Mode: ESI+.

spec = Spectrum(title="F1", parent_mz=691.1866, mz=np.array([283.0588,255.0630,325.0703,163.0367,337.0913,499.1233,284.0612,301.0644,326.0784,233.0401,457.1197,139.0393,343.0761,269.0810,517.1345,191.0339,295.0627,267.0610,217.0712,458.1118,622.0186,297.0705,137.0210,256.0688,302.0702]), intensity=np.array([100,54,41,28,16,15,12,11,11,11,10,9,9,8,8,8,7,7,6,6,6,6,5,5,5]), ion=["C16H11O5+","C15H11O4+","","","","","","","","C12H9O5+","C16H25O15+","C7H7O3+","","C16H13O4+","","C10H7O4+","C10H15O10+","C16H11O4+","C9H13O6+","","","","C7H5O3+","",""])
ID: Ion formula probably C32H35O17+. Retention time: 3.2 min.

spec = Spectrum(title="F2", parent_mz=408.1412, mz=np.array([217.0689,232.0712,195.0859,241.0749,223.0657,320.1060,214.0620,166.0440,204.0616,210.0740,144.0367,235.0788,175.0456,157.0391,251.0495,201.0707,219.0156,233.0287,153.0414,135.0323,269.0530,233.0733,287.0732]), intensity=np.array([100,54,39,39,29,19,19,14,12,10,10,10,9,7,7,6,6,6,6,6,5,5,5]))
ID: Candidate ion formulas, none certain: C18H22N3O8+ (96% of fragment height). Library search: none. Retention time: 2.3 min.

spec = Spectrum(title="F3", parent_mz=529.1524, mz=np.array([163.0376,164.0418,195.0872,145.0269,135.0428]), intensity=np.array([100,14,13,8,6]), ion=["","","C7H15O6+","C9H5O2+","C8H7O2+"])
ID: Ion formula probably C23H29O14+. Retention time: 2.9 min.

spec = Spectrum(title="F4", parent_mz=369.1172, mz=np.array([163.0377,135.0429,145.0275,164.0410,117.0329]), intensity=np.array([100,15,10,7,4]), ion=["","C8H7O2+","C9H5O2+","",""])
ID: C17H21O9+; most likely C17H20O9 as [M+H]+. No structure assigned. Class: Cinnamic acids and derivatives. Retention time: 3.1 min.
Chance of each structure for C17H20O9 [M+H]+: Methyl chlorogenate, COC(=O)C1(O)CC(O)C(O)C(OC(=O)C=Cc2ccc(O)c(O)c2)C1 (30%); Methyl-4-O-caffeoylquinate, COC(=O)C1(O)CC(O)C(OC(=O)C=Cc2ccc(O)c(O)c2)C(O)C1 (11%); 3-O-caffeoyl-1-methylquinic acid, COC1(C(=O)O)CC(O)C(O)C(OC(=O)C=Cc2ccc(O)c(O)c2)C1 (7%); COC1(C(=O)O)CC(O)C(OC(=O)C=Cc2ccc(O)c(O)c2)C(O)C1 (3%); COC1(C(=O)O)CCC(OC(=O)C=Cc2ccc(O)c(O)c2)C(O)C1O (3%); none of these (46%)

spec = Spectrum(title="F5", parent_mz=709.1965, mz=np.array([283.0596,325.0687,163.0373,343.0809,284.0638,233.0444,517.1353,326.0714,255.0620,301.0705,217.0694,297.0746,344.0789,475.1257,302.0742,137.0222,191.0337,285.0641,499.1248,518.1436,147.0450,215.0333]), intensity=np.array([100,81,29,28,19,18,18,16,16,15,11,7,6,6,5,5,4,4,4,4,3,3]), ion=["C16H11O5+","C18H13O6+","","","","C12H9O5+","","","C15H11O4+","C16H13O6+","C9H13O6+","C17H13O5+","","C16H27O16+","","C7H5O3+","","","","","",""])
ID: C32H37O18+; most likely C32H36O18 as [M+H]+. No structure assigned. Retention time: 2.8 min.

spec = Spectrum(title="F6", parent_mz=491.1565, mz=np.array([137.0225,271.0974,189.0521,257.0793,163.0384,138.0251,207.0658,137.0591,161.0562,489.1847,164.0419,272.0955,299.0906,211.0747,211.1404]), intensity=np.array([100,34,26,24,17,16,14,9,8,5,4,4,4,4,4]), ion=["C7H5O3+","","C11H9O3+","C15H13O4+","","","C11H11O4+","C8H9O2+","","","","","C17H15O5+ loss of C7H12O6","",""])
ID: Ion formula probably C24H27O11+. Retention time: 3.3 min.

spec = Spectrum(title="F7", parent_mz=391.0994, mz=np.array([177.0534,391.0988,145.0275,215.0515,199.0343,117.0337,163.0370,149.0587,178.0572,197.0400,124.9866,237.0076,251.0217,269.0311,373.0853,135.0426,218.9957,185.0115,233.0101,146.0309,273.0217,152.9827,170.9945,179.0282,231.0171,150.0605,167.0015,142.9972]), intensity=np.array([100,78,66,40,22,16,13,13,13,12,8,7,7,7,6,6,6,6,6,5,5,5,5,5,4,4,4,4]), ion=["C10H9O3+","C17H20NaO9+ precursor","C9H5O2+","","C10H8NaO3+ loss of C7H12O6","C8H5O+","","C9H9O2+","","C7H10NaO5+ loss of C10H10O4","","","","","C17H18NaO8+ loss of H2O","","","","","","","","","C7H8NaO4+","","","",""])
ID: [M+Na]+ of C17H20O9; best candidate, uncertain: 3-O-Feruloylquinic acid, COc1cc(C=CC(=O)OC2CC(O)(C(=O)O)CC(O)C2O)ccc1O. Class: Organooxygen compounds. Retention time: 3.5 min.
Chance of each structure for C17H20O9 [M+Na]+: 3-O-Feruloylquinic acid, COc1cc(C=CC(=O)OC2CC(O)(C(=O)O)CC(O)C2O)ccc1O (68%); 4-Feruloylquinic acid, COc1cc(C=CC(=O)OC2C(O)CC(O)(C(=O)O)CC2O)ccc1O (9%); none of these (23%)

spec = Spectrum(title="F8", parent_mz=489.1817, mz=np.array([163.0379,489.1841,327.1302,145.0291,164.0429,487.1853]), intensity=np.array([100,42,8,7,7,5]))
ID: Candidate ion formulas, none certain: C19H29N4O11+ (89% of fragment height). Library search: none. Retention time: 3.0 min.

spec = Spectrum(title="F9", parent_mz=549.1590, mz=np.array([283.0593,325.0695,297.0737,215.0336,269.0793,255.0643,265.0482,163.0389,326.0697,137.0219,153.0532,241.0461,284.0598,298.0775,339.0883,256.0648,237.0541,315.0872,546.2178,242.0530,270.0832,373.1871,546.1594,547.1848,195.0685,307.0542,187.0361,196.0894]), intensity=np.array([100,89,79,36,34,30,29,26,20,20,18,18,16,16,14,12,10,10,10,10,9,8,8,7,7,7,6,6]), ion=["C16H11O5+","C18H13O6+","C17H13O5+","C12H7O4+","C16H13O4+","C15H11O4+","C16H9O4+","","","C7H5O3+","C8H9O3+","C14H9O4+","","","C12H19O11+","","C15H9O3+","","","","","","","","","C18H11O5+","C11H7O3+",""])
ID: Ion formula probably C26H29O13+. Retention time: 3.6 min.

spec = Spectrum(title="F10", parent_mz=169.0750, mz=np.array([169.0742,115.0545,142.0619,84.9597,133.0737,134.0838]), intensity=np.array([100,22,6,5,5,5]), ion=["C11H9N2+ precursor","C9H7+ loss of C2H2N2","","","",""])
ID: Tentatively Norharman, c1ccc2c(c1)[nH]c1cnccc12 or a related isomer (C11H8N2, [M+H]+). Retention time: 3.1 min.
Chance of each structure for C11H8N2 [M+H]+: Norharman, c1ccc2c(c1)[nH]c1cnccc12 (26%); none of these (74%)

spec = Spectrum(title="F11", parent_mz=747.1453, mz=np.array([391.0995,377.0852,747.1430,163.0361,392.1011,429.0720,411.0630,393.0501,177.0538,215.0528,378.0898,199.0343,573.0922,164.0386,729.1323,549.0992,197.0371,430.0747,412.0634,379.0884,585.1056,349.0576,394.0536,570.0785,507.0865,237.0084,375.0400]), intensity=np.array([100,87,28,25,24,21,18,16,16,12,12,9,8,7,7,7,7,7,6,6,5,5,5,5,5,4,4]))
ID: Candidate ion formulas, none certain: C37H32O15P+ (100% of fragment height). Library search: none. Retention time: 2.4 min.

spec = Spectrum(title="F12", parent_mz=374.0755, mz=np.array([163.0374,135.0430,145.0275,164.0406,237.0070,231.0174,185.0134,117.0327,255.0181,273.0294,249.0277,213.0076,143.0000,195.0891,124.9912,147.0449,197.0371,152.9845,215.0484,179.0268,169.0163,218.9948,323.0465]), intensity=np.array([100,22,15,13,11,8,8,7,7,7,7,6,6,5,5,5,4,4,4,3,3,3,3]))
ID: Formula: undetermined. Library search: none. Retention time: 2.1 min.

spec = Spectrum(title="F13", parent_mz=517.1346, mz=np.array([163.0379,283.0589,265.0487,241.0495,255.0650,237.0529,325.0696,164.0415,137.0218,284.0626,266.0498,145.0293,189.0541]), intensity=np.array([100,62,39,22,21,15,14,13,10,10,6,6,4]), ion=["","C16H11O5+","C16H9O4+","C14H9O4+","C15H11O4+","C15H9O3+","C18H13O6+ loss of C7H12O6","","C7H5O3+","","","",""])
ID: Tentatively Isochlorogenic acid A, O=C(C=Cc1ccc(O)c(O)c1)OC1CC(O)(C(=O)O)CC(OC(=O)C=Cc2ccc(O)c(O)c2)C1O or a related isomer (C25H24O12, [M+H]+). Retention time: 3.6 min.
Chance of each structure for C25H24O12 [M+H]+: O=C(C=Cc1ccc2c(c1)OC(=O)CC(c1ccc(O)c(O)c1)O2)OC1CC(O)(C(=O)O)CC(O)C1O (in silico) (8%); Cynarin, O=C(C=Cc1ccc(O)c(O)c1)OC1CC(OC(=O)C=Cc2ccc(O)c(O)c2)(C(=O)O)CC(O)C1O (7%); 3,4-di-O-caffeoylquinic acid, O=C(C=Cc1ccc(O)c(O)c1)OC1CC(O)(C(=O)O)CC(O)C1OC(=O)C=Cc1ccc(O)c(O)c1 (6%); Isochlorogenic acid A, O=C(C=Cc1ccc(O)c(O)c1)OC1CC(O)(C(=O)O)CC(OC(=O)C=Cc2ccc(O)c(O)c2)C1O (5%); none of these (74%)

spec = Spectrum(title="F14", parent_mz=731.1771, mz=np.array([731.1774,713.1674,557.1313,195.0864,685.1810,714.1659,283.0615,539.1119,695.1506,686.1741]), intensity=np.array([100,30,16,14,12,9,8,7,6,6]), ion=["C32H36NaO18+ precursor","C32H34NaO17+ loss of H2O","","C7H15O6+","","","","","",""])
ID: C32H36NaO18+; most likely C32H36O18 as [M+Na]+. No structure assigned. Retention time: 2.9 min.
Chance of each structure for C32H36O18 [M+Na]+: O=C(OC1CC(O)(C(=O)O)CC(O)C1O)C1C(C(=O)OC2CC(O)(C(=O)O)CC(O)C2O)C(c2ccc(O)c(O)c2)C1c1ccc(O)c(O)c1 (48%); none of these (52%)

spec = Spectrum(title="F15", parent_mz=383.1332, mz=np.array([177.0529,145.0273,163.0378,117.0328,149.0586,178.0582,146.0310,135.0448]), intensity=np.array([100,56,30,11,8,8,4,3]), ion=["C10H9O3+","C9H5O2+","","C8H5O+","C9H9O2+","","",""])
ID: Tentatively Methyl 3-O-feruloylquinate, COC(=O)C1(O)CC(O)C(O)C(OC(=O)C=Cc2ccc(O)c(OC)c2)C1 or a related isomer (C18H22O9, [M+H]+). Retention time: 3.6 min.
Chance of each structure for C18H22O9 [M+H]+: Methyl 3-O-feruloylquinate, COC(=O)C1(O)CC(O)C(O)C(OC(=O)C=Cc2ccc(O)c(OC)c2)C1 (20%); COC(=O)C1(O)CC(O)C(OC(=O)C=Cc2ccc(O)c(OC)c2)C(O)C1 (11%); none of these (69%)

spec = Spectrum(title="F16", parent_mz=300.1215, mz=np.array([300.1225,284.0923,285.0953,200.9849,163.0401,240.1043,270.0699,283.1112,228.0941]), intensity=np.array([100,17,11,6,6,6,6,5,5]), ion=["C17H18NO4+ precursor","C16H14NO4+ loss of CH4","","","","","","",""])
ID: C17H18NO4+; most likely C17H17NO4 as [M+H]+. No structure assigned. Retention time: 3.1 min.

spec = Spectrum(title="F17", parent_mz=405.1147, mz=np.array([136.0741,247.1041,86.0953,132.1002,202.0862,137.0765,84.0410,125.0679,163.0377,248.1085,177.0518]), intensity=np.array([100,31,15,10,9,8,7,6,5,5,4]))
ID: Low-mass fragments fit 86.0953 C5H12N+. Commonly read as 86.0953 (leucine or isoleucine immonium), though other structures fit. Formula: undetermined. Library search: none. Retention time: 3.8 min.

spec = Spectrum(title="F18", parent_mz=535.1439, mz=np.array([325.0699,283.0587,215.0322,326.0732,137.0222,284.0613,265.0503,163.0377,307.0566,279.0645,167.0826,327.0723,216.0334,255.0687,299.0536,325.1159,532.1780,301.0721]), intensity=np.array([100,83,25,22,21,14,9,7,6,5,5,4,4,4,3,3,3,3]), ion=["C18H13O6+","C16H11O5+","C12H7O4+","","C7H5O3+","","C16H9O4+","","C18H11O5+","C17H11O4+","C13H11+","","","","","","",""])
ID: Ion formula probably C25H27O13+. Retention time: 3.1 min.

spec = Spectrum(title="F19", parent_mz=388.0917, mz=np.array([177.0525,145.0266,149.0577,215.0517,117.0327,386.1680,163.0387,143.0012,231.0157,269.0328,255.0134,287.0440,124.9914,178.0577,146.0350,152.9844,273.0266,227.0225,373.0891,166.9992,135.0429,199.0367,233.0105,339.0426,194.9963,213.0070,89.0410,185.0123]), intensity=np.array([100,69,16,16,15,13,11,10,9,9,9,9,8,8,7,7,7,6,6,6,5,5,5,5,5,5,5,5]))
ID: Formula: undetermined. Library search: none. Retention time: 3.5 min.

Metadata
Source given for the study: food metagenome
Acquired on: maXis
Run details: method: C18 RP-UHPLC, positive mode, Bruker maXis Impact; material: Lavazza Coffee (Qualita Oro); extract: ethanol extraction; beverage category: coffee
Project: GFOP beverage
Tags: food, beverage
